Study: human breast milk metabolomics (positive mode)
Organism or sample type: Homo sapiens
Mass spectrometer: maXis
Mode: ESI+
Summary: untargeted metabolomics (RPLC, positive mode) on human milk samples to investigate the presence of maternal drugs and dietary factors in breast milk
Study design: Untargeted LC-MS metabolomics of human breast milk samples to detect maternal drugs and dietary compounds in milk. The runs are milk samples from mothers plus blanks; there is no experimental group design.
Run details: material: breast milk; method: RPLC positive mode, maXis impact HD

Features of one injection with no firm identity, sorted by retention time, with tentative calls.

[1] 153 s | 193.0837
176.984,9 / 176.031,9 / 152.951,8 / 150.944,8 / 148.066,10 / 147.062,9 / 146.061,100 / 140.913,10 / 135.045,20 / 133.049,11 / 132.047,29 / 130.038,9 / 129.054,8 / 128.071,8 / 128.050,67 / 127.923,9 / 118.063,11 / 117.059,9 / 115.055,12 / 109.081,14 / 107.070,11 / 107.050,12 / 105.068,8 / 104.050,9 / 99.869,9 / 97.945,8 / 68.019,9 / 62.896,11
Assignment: Low-mass fragments fit 107.070 C4H11O3+. No confident formula. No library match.

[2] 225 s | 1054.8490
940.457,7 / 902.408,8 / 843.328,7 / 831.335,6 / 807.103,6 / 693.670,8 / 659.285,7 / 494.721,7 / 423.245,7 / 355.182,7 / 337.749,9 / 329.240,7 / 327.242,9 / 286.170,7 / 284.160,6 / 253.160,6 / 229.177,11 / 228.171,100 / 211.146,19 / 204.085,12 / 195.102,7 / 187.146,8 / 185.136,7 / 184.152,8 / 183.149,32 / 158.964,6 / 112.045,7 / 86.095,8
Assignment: Low-mass fragments fit 86.095 C5H12N+. No confident formula. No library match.

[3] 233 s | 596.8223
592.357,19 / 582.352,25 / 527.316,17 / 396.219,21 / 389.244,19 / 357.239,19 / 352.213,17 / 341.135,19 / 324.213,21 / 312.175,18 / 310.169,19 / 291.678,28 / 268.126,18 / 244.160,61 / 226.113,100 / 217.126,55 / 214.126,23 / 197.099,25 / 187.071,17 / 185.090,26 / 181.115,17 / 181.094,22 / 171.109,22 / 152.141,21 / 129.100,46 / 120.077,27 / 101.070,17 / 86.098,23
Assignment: Low-mass fragments fit 101.070 C4H9N2O+, 86.098 C5H12N+. No confident formula. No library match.

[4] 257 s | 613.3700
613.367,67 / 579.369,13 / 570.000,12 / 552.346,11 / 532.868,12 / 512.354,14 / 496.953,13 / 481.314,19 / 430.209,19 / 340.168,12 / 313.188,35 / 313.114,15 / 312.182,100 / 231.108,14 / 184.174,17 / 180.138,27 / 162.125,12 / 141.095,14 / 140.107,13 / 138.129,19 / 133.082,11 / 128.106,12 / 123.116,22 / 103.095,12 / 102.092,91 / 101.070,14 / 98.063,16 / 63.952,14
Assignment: Low-mass fragments fit 138.129 C9H16N+, 101.070 C4H9N2O+. No confident formula. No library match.

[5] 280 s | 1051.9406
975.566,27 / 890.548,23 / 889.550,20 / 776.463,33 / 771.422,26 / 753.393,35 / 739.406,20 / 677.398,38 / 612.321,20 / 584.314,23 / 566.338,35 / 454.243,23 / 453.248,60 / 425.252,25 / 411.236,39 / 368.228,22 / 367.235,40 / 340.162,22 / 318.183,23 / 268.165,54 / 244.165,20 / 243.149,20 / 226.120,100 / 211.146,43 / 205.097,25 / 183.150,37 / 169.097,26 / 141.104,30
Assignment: No confident formula. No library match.

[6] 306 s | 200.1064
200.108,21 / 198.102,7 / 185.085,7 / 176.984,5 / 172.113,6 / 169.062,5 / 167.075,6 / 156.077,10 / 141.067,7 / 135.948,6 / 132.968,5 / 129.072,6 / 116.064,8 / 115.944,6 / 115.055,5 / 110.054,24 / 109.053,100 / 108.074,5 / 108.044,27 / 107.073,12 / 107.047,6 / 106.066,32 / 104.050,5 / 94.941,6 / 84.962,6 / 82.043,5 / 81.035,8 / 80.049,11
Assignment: Ion C13H14NO+, likely [M+H]+ of C13H13NO; structure open.
Candidates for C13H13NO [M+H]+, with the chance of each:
  p-(p-Toluidino)phenol, Cc1ccc(Nc2ccc(O)cc2)cc1 (37%)
  3-(4-methylanilino)phenol, Cc1ccc(Nc2cccc(O)c2)cc1 (5%)
  4-(3-methylanilino)phenol, Cc1cccc(Nc2ccc(O)cc2)c1 (4%)
  4-(2-methylanilino)phenol, Cc1ccccc1Nc1ccc(O)cc1 (3%)
  other (51%)
Peaks:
  172.113 C12H14N+ (CO lost)
  115.055 C9H7+ (C4H7NO lost)
  108.044 C6H6NO+ (C7H8 lost)
  106.066 C7H8N+ (C6H6O lost)
  104.050 C7H6N+ (C6H8O lost)
  80.049 C5H6N+

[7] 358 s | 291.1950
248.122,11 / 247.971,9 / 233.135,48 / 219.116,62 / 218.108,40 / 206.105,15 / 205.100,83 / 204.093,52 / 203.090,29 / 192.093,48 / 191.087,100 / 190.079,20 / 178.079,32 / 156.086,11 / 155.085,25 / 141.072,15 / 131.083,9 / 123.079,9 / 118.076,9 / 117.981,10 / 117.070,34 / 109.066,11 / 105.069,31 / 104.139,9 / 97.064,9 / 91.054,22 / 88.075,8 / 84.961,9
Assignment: Low-mass fragments fit 109.066 C7H9O+, 88.075 C4H10NO+. No confident formula. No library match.
